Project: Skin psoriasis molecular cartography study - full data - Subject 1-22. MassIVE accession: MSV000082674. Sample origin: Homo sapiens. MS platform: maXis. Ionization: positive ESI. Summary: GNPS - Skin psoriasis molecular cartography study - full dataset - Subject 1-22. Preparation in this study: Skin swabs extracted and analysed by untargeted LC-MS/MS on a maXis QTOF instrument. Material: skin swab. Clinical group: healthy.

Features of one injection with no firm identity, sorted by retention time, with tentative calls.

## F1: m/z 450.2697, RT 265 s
89.0583 | 21
97.0591 | 19
107.0857 | 23 [C8H11+]
125.1001 | 11
168.0378 | 13
169.1236 | 19
171.0987 | 11
193.0822 | 17
227.1330 | 46
233.0555 | 10
245.0898 | 11 [C10H15NO6+•]
245.1365 | 100 [C12H21O5+]
246.1456 | 30
267.1798 | 12 [C12H27O6+ loss of C9H13NO3]
293.2220 | 10
334.1047 | 12
354.1167 | 10
392.1344 | 11
397.1974 | 12
398.2326 | 10 [C21H34O7+•]
415.2311 | 42 [C21H35O8+ loss of H2O + NH3]
448.2383 | 16
Assignment: Tentative composition C21H40NO9+.

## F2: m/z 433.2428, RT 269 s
125.0892 | 12
171.0993 | 16
174.9741 | 9
184.0831 | 10
187.0702 | 7
189.1090 | 46
191.1890 | 8
227.0961 | 7
227.1291 | 100 [C12H19O4+]
239.1550 | 7
245.1366 | 71 [C12H21O5+ loss of C9H16O4]
295.1609 | 7
318.1774 | 6
325.1570 | 7
325.2191 | 7
337.2085 | 7
357.1275 | 9
389.2391 | 6
397.2193 | 37 [C21H33O7+ loss of 2 H2O]
398.2297 | 7
415.2276 | 94
416.2403 | 17 [C21H36O8+•]
Assignment: Tentative composition C21H37O9+.

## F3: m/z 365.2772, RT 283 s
107.0859 | 3 [C8H11+]
126.0524 | 11 [C4H9NNaO2+]
177.0822 | 2
183.1693 | 2
192.1311 | 3
240.2344 | 12
241.2522 | 2 [C16H33O+ loss of C3H5N2NaO2]
251.1075 | 2
260.2157 | 2
262.2155 | 11
263.2156 | 1
290.1688 | 2
303.2485 | 3
304.2396 | 2
307.2725 | 19
308.2764 | 7
319.1494 | 2
347.2179 | 2
353.2378 | 2
363.0096 | 1
363.2474 | 5
365.2779 | 100 [precursor]
Assignment: [M+Na]+ of C19H38N2O3; a weak lead is Lauramidopropyl betaine, CCCCCCCCCCCC(=O)NCCC[N+](C)(C)CC(=O)[O-] or something close to it. This scan alone may not settle the call.
Candidates for C19H38N2O3 [M+Na]+, with the chance of each: Lauramidopropyl betaine, CCCCCCCCCCCC(=O)NCCC[N+](C)(C)CC(=O)[O-]: 54%; other: 46%

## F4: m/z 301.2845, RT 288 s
97.1055 | 4
159.1231 | 3
205.0499 | 3
240.2314 | 100 [C15H30NO+ loss of C2H7NO]
241.2377 | 22
253.0958 | 3
257.1061 | 3
261.0696 | 3
285.0568 | 3
299.3062 | 3
301.2847 | 53 [precursor]
Assignment: Likely formula C17H36N2O2 ([M+H]+, ion C17H37N2O2+). This scan alone may not settle the call.
Candidates, with the chance of each: lauramidopropyl dimethylamine oxide, CCCCCCCCCCCC(=O)NCCC[N+](C)(C)[O-] as [M+H]+: 30%; N-[3-(2-hydroxyethylamino)propyl]dodecanamide, CCCCCCCCCCCC(=O)NCCCNCCO as [M+H]+: 12%; N-[2-(2-hydroxyethylamino)ethyl]tridecanamide, CCCCCCCCCCCCC(=O)NCCNCCO as [M+H]+: 9%; N-[3-(1-hydroxyethylamino)propyl]dodecanamide, CCCCCCCCCCCC(=O)NCCCNC(C)O as [M+H]+: 6%; 3-(dodecanoylamino)propyl-hydroxy-dimethylazanium, CCCCCCCCCCCC(=O)NCCC[N+](C)(C)O as [M]+: 3%; other: 40%

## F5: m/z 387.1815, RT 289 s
93.0671 | 6
105.0697 | 100 [C8H9+]
106.0742 | 15
107.0819 | 2
119.0513 | 4
121.0657 | 31 [C8H9O+]
129.0542 | 5 [C6H9O3+]
147.0644 | 11 [C6H11O4+]
155.1062 | 4
163.0761 | 4
194.0044 | 2
227.8697 | 6
233.0777 | 3
238.1493 | 4
267.1227 | 3
292.0820 | 3
293.2238 | 3
296.1031 | 3
305.2094 | 2
369.2490 | 3
387.1804 | 16 [precursor]
Assignment: Likely formula C22H26O6 ([M+H]+, ion C22H27O6+).
Candidates for C22H26O6 [M+H]+, with the chance of each: Cc1ccc(C2OC3COC(c4ccc(C)cc4)OC3C(C(O)CO)O2)cc1: 51%; Cc1ccc(C2OCC(C3OC(c4ccc(C)cc4)OC3C(O)CO)O2)cc1: 5%; Cc1ccc(C2OCC(C(O)C(O)C3COC(c4ccc(C)cc4)O3)O2)cc1: 4%; other: 40%

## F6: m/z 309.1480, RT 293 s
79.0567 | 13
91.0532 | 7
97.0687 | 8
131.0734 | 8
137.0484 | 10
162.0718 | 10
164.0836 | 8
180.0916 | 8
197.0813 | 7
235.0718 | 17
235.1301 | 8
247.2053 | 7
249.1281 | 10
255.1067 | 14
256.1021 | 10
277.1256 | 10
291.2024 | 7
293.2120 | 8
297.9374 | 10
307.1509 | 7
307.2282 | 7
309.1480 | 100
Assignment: Tentative composition C20H21O3+.

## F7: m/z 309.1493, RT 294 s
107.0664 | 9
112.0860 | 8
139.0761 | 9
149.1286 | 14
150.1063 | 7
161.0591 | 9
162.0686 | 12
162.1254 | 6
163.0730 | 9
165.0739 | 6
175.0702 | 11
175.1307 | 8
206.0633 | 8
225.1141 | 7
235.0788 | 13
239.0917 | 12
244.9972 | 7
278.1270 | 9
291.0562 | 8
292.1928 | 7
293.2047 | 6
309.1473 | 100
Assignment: Tentative composition C20H21O3+. This scan alone may not settle the call.

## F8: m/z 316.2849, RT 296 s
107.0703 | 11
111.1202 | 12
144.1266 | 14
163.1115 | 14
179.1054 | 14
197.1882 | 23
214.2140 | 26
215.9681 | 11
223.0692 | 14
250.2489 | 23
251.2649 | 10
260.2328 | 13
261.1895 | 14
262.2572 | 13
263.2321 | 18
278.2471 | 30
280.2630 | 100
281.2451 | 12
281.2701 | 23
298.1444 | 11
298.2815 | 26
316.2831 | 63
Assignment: Tentative composition C18H38NO3+.

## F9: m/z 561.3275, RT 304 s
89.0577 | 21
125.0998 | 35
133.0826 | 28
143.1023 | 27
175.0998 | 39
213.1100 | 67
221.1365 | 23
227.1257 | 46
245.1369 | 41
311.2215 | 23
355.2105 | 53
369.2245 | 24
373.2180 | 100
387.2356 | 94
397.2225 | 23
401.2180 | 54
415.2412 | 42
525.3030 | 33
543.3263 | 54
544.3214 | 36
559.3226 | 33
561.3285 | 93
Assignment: The ion is C28H49O11+. This scan alone may not settle the call.

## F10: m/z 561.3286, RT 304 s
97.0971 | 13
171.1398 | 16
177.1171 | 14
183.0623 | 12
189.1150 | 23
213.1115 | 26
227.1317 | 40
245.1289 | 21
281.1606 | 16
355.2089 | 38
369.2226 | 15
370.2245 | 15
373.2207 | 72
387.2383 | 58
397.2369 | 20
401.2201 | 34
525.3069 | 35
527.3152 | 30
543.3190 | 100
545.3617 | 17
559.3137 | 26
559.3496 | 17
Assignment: Precursor loses H2O to 543.3190, 2 H2O to 525.3069. Formula candidates: C29H45N4O7+, score 0.19.

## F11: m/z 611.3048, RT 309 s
123.0798 | 4 [C8H11O+]
133.0932 | 4
197.0811 | 6 [C10H13O4+]
211.0977 | 5 [C11H15O4+]
213.1095 | 4 [C9H18NaO4+]
221.1381 | 3 [C10H21O5+]
224.1409 | 3 [C13H20O3+•]
235.1628 | 3
243.1681 | 3
273.1000 | 4
303.1525 | 4
329.1711 | 3 [C18H26NaO4+]
391.2514 | 3
411.2272 | 3
423.1991 | 13
426.2264 | 3 [C22H34O8+•]
437.2088 | 8
455.2043 | 3 [C26H31O7+ loss of C3H17NaO5]
505.2773 | 3
509.1239 | 4
609.3281 | 6
611.3018 | 100 [precursor]
Assignment: Tentative composition C29H48NaO12+.

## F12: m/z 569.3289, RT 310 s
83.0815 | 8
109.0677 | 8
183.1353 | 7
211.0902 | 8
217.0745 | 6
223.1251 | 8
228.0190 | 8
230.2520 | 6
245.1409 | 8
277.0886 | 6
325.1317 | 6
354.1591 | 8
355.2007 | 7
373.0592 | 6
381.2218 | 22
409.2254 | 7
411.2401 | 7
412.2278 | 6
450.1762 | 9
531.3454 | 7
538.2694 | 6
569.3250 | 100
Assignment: Tentative composition C28H50NaO10+. Another ion of the same compound would help confirm this.

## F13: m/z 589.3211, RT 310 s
95.0505 | 20
125.0943 | 44
126.0630 | 18
158.0875 | 16
171.1022 | 60 [C9H15O3+]
175.0973 | 17 [C8H15O4+]
189.1142 | 16
213.1048 | 14
219.1279 | 16
227.1278 | 95 [C12H19O4+]
245.1421 | 21
333.1975 | 15
349.1554 | 14
383.2076 | 100 [C20H31O7+]
397.2141 | 35
401.2196 | 66 [C20H33O8+ loss of C9H16O4]
402.2304 | 50
415.2310 | 28 [C21H35O8+ loss of C8H14O4]
417.2552 | 16
553.2968 | 78 [C29H45O10+ loss of 2 H2O]
571.3130 | 58 [C29H47O11+ loss of H2O]
572.3085 | 28
Assignment: Tentative composition C29H49O12+.

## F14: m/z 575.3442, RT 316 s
89.0590 | 13 [C4H9O2+]
125.0947 | 17 [C8H13O+]
127.0739 | 14
171.1136 | 19
172.1046 | 17
189.1120 | 37 [C9H17O4+]
213.1213 | 14
227.1256 | 66
245.1396 | 29 [C12H21O5+]
289.1475 | 62
311.1265 | 85 [C19H19O4+]
369.2285 | 53 [C20H33O6+]
372.2076 | 19
387.2375 | 100 [C20H35O7+ loss of C9H16O4]
388.2404 | 36
388.2707 | 15
397.2252 | 21
415.2243 | 45
539.3229 | 37 [C29H47O9+ loss of 2 H2O]
540.3158 | 18
557.3290 | 82 [C29H49O10+ loss of H2O]
558.3347 | 54
Assignment: Tentative composition C29H51O11+.

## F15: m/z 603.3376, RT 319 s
89.0608 | 4 [C4H9O2+]
125.0965 | 5 [C8H13O+]
153.0879 | 4
171.1014 | 13 [C9H15O3+]
189.1105 | 17 [C9H17O4+]
227.1280 | 73 [C12H19O4+]
228.1320 | 10
245.1377 | 11 [C12H21O5+]
323.1800 | 3
379.2143 | 7
397.2217 | 34 [C21H33O7+]
398.2253 | 13
415.2324 | 100 [C21H35O8+ loss of C9H16O4]
416.2362 | 24
549.3075 | 5 [C30H45O9+ loss of 3 H2O]
550.3081 | 3
567.3166 | 33 [C30H47O10+ loss of 2 H2O]
568.3303 | 6
569.3354 | 2
585.3260 | 28 [C30H49O11+ loss of H2O]
586.3290 | 12
587.3295 | 4
Assignment: Tentative composition C30H51O12+.

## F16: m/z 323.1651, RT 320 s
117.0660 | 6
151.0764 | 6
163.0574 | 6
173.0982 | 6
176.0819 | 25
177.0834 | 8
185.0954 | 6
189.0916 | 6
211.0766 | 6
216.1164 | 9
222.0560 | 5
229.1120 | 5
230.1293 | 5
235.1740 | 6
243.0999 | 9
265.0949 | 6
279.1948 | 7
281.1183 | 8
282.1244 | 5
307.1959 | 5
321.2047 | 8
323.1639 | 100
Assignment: Tentative composition C21H23O3+. This scan alone may not settle the call.

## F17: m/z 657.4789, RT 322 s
99.0788 | 10
117.0896 | 77
118.0928 | 11
175.1330 | 100 [C9H19O3+]
176.1272 | 9
193.0830 | 9
227.1290 | 29 [C12H19O4+]
233.1745 | 62 [C12H25O4+]
234.1752 | 22
261.1198 | 10
291.2111 | 10 [C22H27+]
292.2159 | 17
341.1392 | 10
349.2573 | 9 [C18H37O6+]
350.2640 | 11
370.1146 | 10
371.2234 | 10
407.3061 | 9
430.1249 | 10
453.2396 | 11
639.3300 | 11
657.4804 | 32 [precursor]
Assignment: [M+H]+ of C33H68O12, probably PPG (11), CC(O)COC(C)COC(C)COC(C)COC(C)COC(C)COC(C)COC(C)COC(C)COC(C)COC(C)CO.
Candidates for C33H68O12 [M+H]+, with the chance of each: PPG (11), CC(O)COC(C)COC(C)COC(C)COC(C)COC(C)COC(C)COC(C)COC(C)COC(C)COC(C)CO: 83%; other: 17%

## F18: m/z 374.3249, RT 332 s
119.0503 | 12
121.0702 | 7
151.0745 | 6 [C9H11O2+]
175.1068 | 7
201.1646 | 6 [C15H21+ loss of C6H23NO4]
211.2082 | 7
223.0632 | 5
231.0885 | 6
237.1091 | 37
239.1118 | 4
255.2325 | 87 [C16H31O2+ loss of C5H13NO2]
256.2394 | 22
267.1562 | 6
269.2602 | 7
275.1963 | 6
291.1824 | 6
295.2327 | 5
296.2397 | 5
337.1082 | 6
339.2278 | 6
357.1743 | 4
374.3263 | 100 [precursor]
Assignment: Tentative composition C21H44NO4+. This scan alone may not settle the call.

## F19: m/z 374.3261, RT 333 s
101.0598 | 4 [C5H9O2+]
119.0492 | 9 [C8H7O+]
180.0125 | 4
182.1296 | 4
192.1407 | 4
196.1275 | 3
219.1661 | 5
227.0554 | 3
233.0767 | 4
235.1237 | 6
237.1260 | 5
241.2128 | 2
255.1000 | 4
255.2327 | 100 [C16H31O2+ loss of C5H13NO2]
256.2414 | 14
309.2136 | 4
311.1365 | 3
326.9575 | 3
354.3046 | 4
367.0273 | 3
374.3260 | 65 [precursor]
Assignment: Tentative composition C21H44NO4+. This scan alone may not settle the call.

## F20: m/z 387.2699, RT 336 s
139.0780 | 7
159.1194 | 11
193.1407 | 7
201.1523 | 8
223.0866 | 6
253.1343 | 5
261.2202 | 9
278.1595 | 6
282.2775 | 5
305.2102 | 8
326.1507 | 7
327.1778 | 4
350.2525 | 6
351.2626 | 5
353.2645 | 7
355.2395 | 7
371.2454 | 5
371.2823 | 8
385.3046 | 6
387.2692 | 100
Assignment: Tentative composition C19H40NaO6+. Another ion of the same compound would help confirm this.

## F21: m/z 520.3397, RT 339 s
136.9768 | 2
184.0724 | 100 [C5H15NO4P+]
185.0764 | 5
201.1639 | 2
213.1089 | 2
237.1872 | 2
279.2285 | 2
346.2525 | 2
502.3206 | 3
503.3112 | 2
520.3392 | 59 [precursor]
Assignment: Likely formula C26H50NO7P ([M+H]+, ion C26H51NO7P+). This scan alone may not settle the call.

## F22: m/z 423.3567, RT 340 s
320.2946 | 100 [C21H38NO+ loss of C4H9NO2]
321.3008 | 27
421.2500 | 3
423.3579 | 16 [precursor]
Assignment: [M+H]+ of C25H46N2O3; a weak lead is CCCCCC=CCC=CCCCCCCCC(=O)NCCC[N+](C)(C)CC(=O)[O-] or something close to it.
Candidates for C25H46N2O3 [M+H]+, with the chance of each: CCCCCC=CCC=CCCCCCCCC(=O)NCCC[N+](C)(C)CC(=O)[O-]: 55%; other: 45%
